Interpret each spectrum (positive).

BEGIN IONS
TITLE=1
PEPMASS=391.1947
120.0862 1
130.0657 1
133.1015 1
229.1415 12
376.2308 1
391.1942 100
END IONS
Neutral losses: C6H10O5 to 229.1415. Fragments with one fitting formula: 133.1015 C10H13+, 130.0657 C9H8N+. Retention time: 3.4 min.

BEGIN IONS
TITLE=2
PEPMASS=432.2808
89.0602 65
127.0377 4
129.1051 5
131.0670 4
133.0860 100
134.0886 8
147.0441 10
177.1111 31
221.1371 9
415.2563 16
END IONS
[M+NH4]+ of C18H38O10, probably Nonaethylene glycol, OCCOCCOCCOCCOCCOCCOCCOCCOCCO. Class: Organooxygen compounds. Retention time: 3.5 min.
Ranked candidates for C18H38O10 [M+NH4]+: Nonaethylene glycol, OCCOCCOCCOCCOCCOCCOCCOCCOCCO: 0.86; something else: 0.14
Peaks: 89.0602: C4H9O2+ (piece *CCOCCO); 133.0860: C6H13O3+ (piece *CCOCCOCCO); 147.0441: C9H7O2+; 177.1111: C8H17O4+ (piece *CCOCCOCCOCCO)

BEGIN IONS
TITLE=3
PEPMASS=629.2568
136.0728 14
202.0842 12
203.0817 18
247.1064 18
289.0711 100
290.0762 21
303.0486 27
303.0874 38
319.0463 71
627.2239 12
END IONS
Unassigned. Retention time: 3.5 min.

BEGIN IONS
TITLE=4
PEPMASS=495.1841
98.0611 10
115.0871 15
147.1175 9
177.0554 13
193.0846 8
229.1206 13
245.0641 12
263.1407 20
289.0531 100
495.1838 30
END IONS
Ion C22H32NaO11+, likely [M+Na]+ of C22H32O11; structure open. Retention time: 3.6 min.
Peaks: 147.1175: C11H15+; 177.0554: C10H9O3+; 229.1206: C13H18NaO2+; 263.1407: C17H20NaO+; 289.0531: C9H14NaO9+; 495.1838: C22H32NaO11+ (precursor)

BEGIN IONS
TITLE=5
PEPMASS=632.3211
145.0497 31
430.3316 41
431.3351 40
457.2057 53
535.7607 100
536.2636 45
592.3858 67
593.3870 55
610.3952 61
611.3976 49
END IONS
Unknown. Retention time: 3.8 min.

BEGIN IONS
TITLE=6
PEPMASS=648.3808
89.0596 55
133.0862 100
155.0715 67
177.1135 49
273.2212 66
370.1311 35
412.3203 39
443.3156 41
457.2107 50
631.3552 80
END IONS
Neutral losses: NH3 to 631.3552. Fragments with one fitting formula: 133.0862 C6H13O3+, 89.0596 C4H9O2+. Retention time: 3.8 min.

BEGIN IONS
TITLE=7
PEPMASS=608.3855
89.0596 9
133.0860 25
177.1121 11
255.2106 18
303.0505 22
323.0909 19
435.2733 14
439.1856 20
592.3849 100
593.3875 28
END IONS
Fragments with one fitting formula: 133.0860 C6H13O3+, 89.0596 C4H9O2+. Retention time: 3.9 min.

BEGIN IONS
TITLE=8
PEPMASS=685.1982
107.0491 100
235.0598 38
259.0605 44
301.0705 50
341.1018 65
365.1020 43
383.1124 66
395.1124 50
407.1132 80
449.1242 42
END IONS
Ion C30H37O18+, likely [M+H]+ of C30H36O18; structure open. Retention time: 4.1 min.
Ranked candidates for C30H36O18 [M+H]+: O=C(O)CC(=O)OCC1OC(c2c(O)c(C(=O)CCc3ccc(O)cc3)c(O)c(C3OC(CO)C(O)C(O)C3O)c2O)C(O)C(O)C1O (in silico): 0.11; something else: 0.89
Peaks: 107.0491: C7H7O+; 235.0598: C12H11O5+; 259.0605: C14H11O5+; 301.0705: C16H13O6+; 341.1018: C19H17O6+; 365.1020: C21H17O6+; 383.1124: C21H19O7+; 395.1124: C22H19O7+

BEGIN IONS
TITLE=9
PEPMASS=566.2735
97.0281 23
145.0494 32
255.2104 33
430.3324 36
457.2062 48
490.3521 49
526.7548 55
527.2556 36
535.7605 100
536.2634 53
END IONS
Neutral losses: CH2O to 536.2634. Fragments with one fitting formula: 145.0494 C6H9O4+, 97.0281 C5H5O2+. Retention time: 4.2 min.

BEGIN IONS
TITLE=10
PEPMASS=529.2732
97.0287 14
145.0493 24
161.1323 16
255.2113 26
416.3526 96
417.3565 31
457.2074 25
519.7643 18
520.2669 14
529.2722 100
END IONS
Fragments with one fitting formula: 161.1323 C12H17+, 97.0287 C5H5O2+. Retention time: 4.3 min.

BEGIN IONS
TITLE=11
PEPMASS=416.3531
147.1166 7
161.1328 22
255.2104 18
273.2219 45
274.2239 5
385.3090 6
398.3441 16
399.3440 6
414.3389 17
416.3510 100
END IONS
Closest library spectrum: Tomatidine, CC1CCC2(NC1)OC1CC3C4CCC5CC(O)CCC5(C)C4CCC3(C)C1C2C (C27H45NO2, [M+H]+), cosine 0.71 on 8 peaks; too weak to name it. Ranked ion formulas (unconfirmed): C27H46NO2+ (47% of fragment height). The first would be C27H45NO2 as [M+H]+. Under C27H46NO2+: fragment formulas: 385.3090 C26H41O2+, 273.2219 C19H29O+, 255.2104 C19H27+, 161.1328 C12H17+, 147.1166 C11H15+. Retention time: 4.3 min.

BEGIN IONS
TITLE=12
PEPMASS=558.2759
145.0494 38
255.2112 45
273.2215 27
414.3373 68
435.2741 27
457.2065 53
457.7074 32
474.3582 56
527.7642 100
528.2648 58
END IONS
Neutral losses: CH2O to 528.2648. Retention time: 4.3 min.

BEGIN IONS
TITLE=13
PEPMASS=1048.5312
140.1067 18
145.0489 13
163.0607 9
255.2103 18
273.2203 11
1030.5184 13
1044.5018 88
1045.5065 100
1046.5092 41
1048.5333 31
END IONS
Ion formula C50H82NO22+; adduct and structure open. A better scan would help confirm this. Retention time: 4.4 min.

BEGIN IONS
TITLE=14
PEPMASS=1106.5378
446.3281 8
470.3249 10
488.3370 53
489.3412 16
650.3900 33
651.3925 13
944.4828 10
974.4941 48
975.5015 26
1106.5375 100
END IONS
Ion formula probably C52H84NO24+. Class: Steroids and steroid derivatives. Retention time: 4.5 min.
Peaks: 446.3281: C27H44NO4+; 470.3249: C29H44NO4+; 488.3370: C29H46NO5+; 650.3900: C35H56NO10+; 944.4828: C46H74NO19+; 974.4941: C47H76NO20+; 975.5015: C44H79O23+; 1106.5375: C52H84NO24+ (precursor)

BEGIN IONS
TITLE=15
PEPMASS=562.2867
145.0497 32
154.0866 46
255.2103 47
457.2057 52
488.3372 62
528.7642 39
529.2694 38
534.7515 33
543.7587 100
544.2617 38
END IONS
Ion formula probably C26H44NO12+. Much of the strong signal is not assigned to this ion. Retention time: 4.5 min.

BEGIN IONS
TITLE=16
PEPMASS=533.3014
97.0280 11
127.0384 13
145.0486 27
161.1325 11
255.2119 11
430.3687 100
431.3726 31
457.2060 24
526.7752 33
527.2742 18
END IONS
Fragments with one fitting formula: 161.1325 C12H17+. Retention time: 4.7 min.

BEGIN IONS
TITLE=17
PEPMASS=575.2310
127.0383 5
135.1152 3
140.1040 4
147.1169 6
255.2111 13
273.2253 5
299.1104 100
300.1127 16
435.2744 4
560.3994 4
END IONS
Ion formula probably C24H40NaO14+. Retention time: 4.8 min.
Peaks: 127.0383: C6H7O3+; 147.1169: C11H15+; 255.2111: C19H27+; 299.1104: C12H20NaO7+

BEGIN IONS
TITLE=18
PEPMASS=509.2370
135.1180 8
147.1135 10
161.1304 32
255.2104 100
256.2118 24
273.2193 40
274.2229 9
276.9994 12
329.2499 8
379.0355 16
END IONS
No confident match or formula. Retention time: 5.0 min.

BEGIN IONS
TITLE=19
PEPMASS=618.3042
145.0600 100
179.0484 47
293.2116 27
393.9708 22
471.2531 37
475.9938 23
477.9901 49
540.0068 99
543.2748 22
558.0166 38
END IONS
Fragments with one fitting formula: 145.0600 C5H9N2O3+. Retention time: 5.1 min.

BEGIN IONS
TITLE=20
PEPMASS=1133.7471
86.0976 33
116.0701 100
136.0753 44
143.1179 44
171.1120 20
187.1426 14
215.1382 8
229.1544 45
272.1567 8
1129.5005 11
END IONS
Fragments with one fitting formula: 143.1179 C7H15N2O+, 136.0753 C8H10NO+, 116.0701 C5H10NO2+. Retention time: 5.3 min.

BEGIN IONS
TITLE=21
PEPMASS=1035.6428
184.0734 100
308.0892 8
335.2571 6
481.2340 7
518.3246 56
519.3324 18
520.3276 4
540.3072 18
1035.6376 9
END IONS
Likely the lipid LPC 18:3 (C26H48NO7P, [2M+H]+). This ion alone may not settle the call. Retention time: 6.4 min.
Peaks: 184.0734: C5H15NO4P+; 308.0892: C11H19NO7P+; 335.2571: C21H35O3+; 1035.6376: C52H97N2O14P2+ (precursor)

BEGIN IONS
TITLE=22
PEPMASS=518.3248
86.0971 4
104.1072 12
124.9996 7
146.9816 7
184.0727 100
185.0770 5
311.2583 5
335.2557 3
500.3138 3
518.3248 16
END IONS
Ion C26H49NO7P+, likely [M+H]+ of C26H48NO7P; structure open. Class: Glycerophospholipids. Retention time: 6.5 min.
Peaks: 104.1072: C5H14NO+; 124.9996: C2H6O4P+; 184.0727: C5H15NO4P+; 311.2583: C19H35O3+; 518.3248: C26H49NO7P+ (precursor)

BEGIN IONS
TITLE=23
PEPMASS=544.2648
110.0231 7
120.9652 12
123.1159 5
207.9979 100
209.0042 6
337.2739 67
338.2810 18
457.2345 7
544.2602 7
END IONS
Likely the lipid LPS 18:2 (C24H44NO9P, [M+Na]+). Retention time: 6.5 min.
Peaks: 110.0231: C5H4NO2+; 123.1159: C9H15+; 207.9979: C3H8NNaO6P+; 337.2739: C21H37O3+; 457.2345: C23H38O7P+ loss of CH6NNaO2; 544.2602: C24H44NNaO9P+ (precursor)

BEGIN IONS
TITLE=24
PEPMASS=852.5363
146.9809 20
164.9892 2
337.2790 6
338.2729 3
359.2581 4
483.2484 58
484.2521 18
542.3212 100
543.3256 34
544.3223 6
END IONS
Ion formula probably C44H80NNaO11P+. Retention time: 6.7 min.
Peaks: 146.9809: C2H5NaO4P+

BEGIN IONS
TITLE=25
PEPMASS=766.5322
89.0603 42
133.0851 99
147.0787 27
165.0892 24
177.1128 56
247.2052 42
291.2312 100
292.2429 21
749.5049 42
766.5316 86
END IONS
Ion formula probably C39H76NO13+. Retention time: 7.6 min.
Ranked candidates for C39H72O13 [M+NH4]+: CCCCCCCCCc1ccc(OCCOCCOCCOCCOCCOCCOCCOCCOCCOCCOCCOCCO)cc1: 0.48; something else: 0.52
Peaks: 89.0603: C4H9O2+; 133.0851: C6H13O3+; 177.1128: C8H17O4+; 247.2052: C17H27O+; 291.2312: C19H31O2+; 749.5049: C39H73O13+ loss of NH3; 766.5316: C39H76NO13+ (precursor)

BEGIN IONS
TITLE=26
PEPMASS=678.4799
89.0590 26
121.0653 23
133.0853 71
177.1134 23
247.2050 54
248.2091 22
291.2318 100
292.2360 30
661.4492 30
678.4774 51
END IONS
[M+NH4]+ of C35H64O11; a weak lead is CCCCCCCCCc1ccc(OCCOCCOCCOCCOCCOCCOCCOCCOCCOCCO)cc1 or something close to it. Retention time: 7.6 min.
Ranked candidates for C35H64O11 [M+NH4]+: CCCCCCCCCc1ccc(OCCOCCOCCOCCOCCOCCOCCOCCOCCOCCO)cc1: 0.27; CCCCCCC(C)(C)c1ccc(OCCOCCOCCOCCOCCOCCOCCOCCOCCOCCO)cc1: 0.16; CC(C)CC(C)CC(C)c1ccc(OCCOCCOCCOCCOCCOCCOCCOCCOCCOCCO)cc1: 0.04; something else: 0.53
Peaks: 89.0590: C4H9O2+; 121.0653: C8H9O+; 133.0853: C6H13O3+; 247.2050: C17H27O+; 291.2318: C19H31O2+; 661.4492: C35H65O11+ loss of NH3; 678.4774: C35H68NO11+ (precursor)

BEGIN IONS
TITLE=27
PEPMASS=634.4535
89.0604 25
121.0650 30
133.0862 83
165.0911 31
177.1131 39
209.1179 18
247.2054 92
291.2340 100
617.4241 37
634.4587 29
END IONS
Tentatively Nonoxynol-9, CCCCCCCCCc1ccc(OCCOCCOCCOCCOCCOCCOCCOCCOCCO)cc1 (C33H60O10, [M+NH4]+). Class: Phenol ethers. Retention time: 7.6 min.
Ranked candidates for C33H60O10 [M+NH4]+: Nonoxynol-9, CCCCCCCCCc1ccc(OCCOCCOCCOCCOCCOCCOCCOCCOCCO)cc1: 0.54; CCC(C)CCC(CC)c1ccc(OCCOCCOCCOCCOCCOCCOCCOCCOCCO)cc1: 0.07; CCC(C)CC(C)(CC)c1ccc(OCCOCCOCCOCCOCCOCCOCCOCCOCCO)cc1: 0.06; CCCCCCC(C)(C)c1ccc(OCCOCCOCCOCCOCCOCCOCCOCCOCCO)cc1: 0.05; something else: 0.28
Peaks: 89.0604: C4H9O2+; 121.0650: C8H9O+; 133.0862: C6H13O3+; 165.0911: C10H13O2+; 209.1179: C12H17O3+; 247.2054: C17H27O+; 617.4241: C33H61O10+ loss of NH3; 634.4587: C33H64NO10+ (precursor)

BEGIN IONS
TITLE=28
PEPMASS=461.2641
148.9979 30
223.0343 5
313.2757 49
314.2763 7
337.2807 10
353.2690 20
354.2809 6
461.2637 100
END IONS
Ion formula C21H43NaO7P+; adduct and structure open. A better scan would help confirm this. Retention time: 7.8 min.

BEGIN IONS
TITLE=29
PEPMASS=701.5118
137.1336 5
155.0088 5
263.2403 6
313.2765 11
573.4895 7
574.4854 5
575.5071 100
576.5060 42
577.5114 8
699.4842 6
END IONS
Ion formula probably C39H74O8P+. This spectrum alone may not be enough to confirm it. Retention time: 8.5 min.

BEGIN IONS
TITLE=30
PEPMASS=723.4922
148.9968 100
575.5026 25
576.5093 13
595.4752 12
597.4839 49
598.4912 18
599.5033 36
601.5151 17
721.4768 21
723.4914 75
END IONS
[M+Na]+ of C39H73O8P; a weak lead is CCCCCC=CCC=CCCCCCCCC(=O)OCC(COP(=O)(O)OCC)OC(=O)CCCCCCCCCCCCCCC or something close to it. Class: Glycerophospholipids. This ion alone may not settle the call. Retention time: 9.6 min.
Peaks: 148.9968: C2H7NaO4P+; 598.4912: C37H67NaO4+•; 601.5151: C37H70NaO4+; 723.4914: C39H73NaO8P+ (precursor)

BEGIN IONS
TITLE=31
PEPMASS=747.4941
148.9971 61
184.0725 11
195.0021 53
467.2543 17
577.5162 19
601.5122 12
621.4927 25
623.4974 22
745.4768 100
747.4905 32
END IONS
Ion formula C41H73NaO8P+; adduct and structure open. Retention time: 9.7 min.
Peaks: 148.9971: C2H7NaO4P+; 184.0725: C9H12O4+•; 195.0021: C3H9NaO6P+; 747.4905: C41H73NaO8P+ (precursor)

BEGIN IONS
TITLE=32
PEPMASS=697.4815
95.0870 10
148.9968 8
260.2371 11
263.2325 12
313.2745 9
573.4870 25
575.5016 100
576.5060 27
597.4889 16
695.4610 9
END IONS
A weak lead: PA 36:4, C39H69O8P, [M+H]+. This ion alone may not settle the call. Retention time: 9.7 min.
Peaks: 313.2745: C19H37O3+; 573.4870: C37H65O4+; 575.5016: C37H67O4+; 597.4889: C39H65O4+ loss of H5O4P

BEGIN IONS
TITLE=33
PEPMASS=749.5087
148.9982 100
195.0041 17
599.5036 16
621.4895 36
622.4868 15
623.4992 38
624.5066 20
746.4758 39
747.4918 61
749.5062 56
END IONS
Ion C41H75NaO8P+, likely [M+Na]+ of C41H75O8P; structure open. Class: Glycerophospholipids. Retention time: 10.0 min.
Ranked candidates for C41H75O8P [M+Na]+: CCCCCC=CCC=CCCCCCCCC(=O)OC(COC(=O)CCCCCCCC=CCCCCCCCC)COP(=O)(O)OCC: 0.30; CCC=CCC=CCC=CCCCCCCCCCC(=O)OC(COC(=O)CCCCCCCCCCCCCCC)COP(=O)(O)OCC: 0.08; CCCC=CCC=CCCCCCCCC(=O)OC(COC(=O)CCCCCCCCCC=CCCCCCCCC)COP(=O)(O)OCC: 0.04; something else: 0.58
Peaks: 148.9982: C2H7NaO4P+; 599.5036: C39H67O4+; 749.5062: C41H75NaO8P+ (precursor)

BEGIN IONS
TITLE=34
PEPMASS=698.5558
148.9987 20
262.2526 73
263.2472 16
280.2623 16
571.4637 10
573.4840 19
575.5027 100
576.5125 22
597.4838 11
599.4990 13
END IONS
A weak lead: HexCer 34:2;O2, C40H75NO8, [M+H]+. Retention time: 10.2 min.
Peaks: 262.2526: C18H32N+; 280.2623: C18H34NO+; 575.5027: C37H67O4+; 576.5125: C37H68O4+•

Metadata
Species: Solanum lycopersicum
Instrument: maXis
Study design: Tomato samples from different sources (grocery store, farmer's market, home garden), product types (fresh, canned, sundried) and ripening days were profiled by untargeted LC-MS/MS for a food metabolomics class. The design allows comparison of storage time and product type.
Preparation in this study: Ethanol-water (19:1) extraction of frozen solid tomato; C18 reverse-phase UHPLC on Bruker maXis Impact, positive ESI, MS and MS/MS.
Sample metadata: extract: ethanol-water (19:1); time: day 4; method: C18 reverse phase, positive ESI, maXis Impact; setting: Grocery Store; material: tomato fruit; strain: cherry tomato; organic: yes; treatment: fresh
Project: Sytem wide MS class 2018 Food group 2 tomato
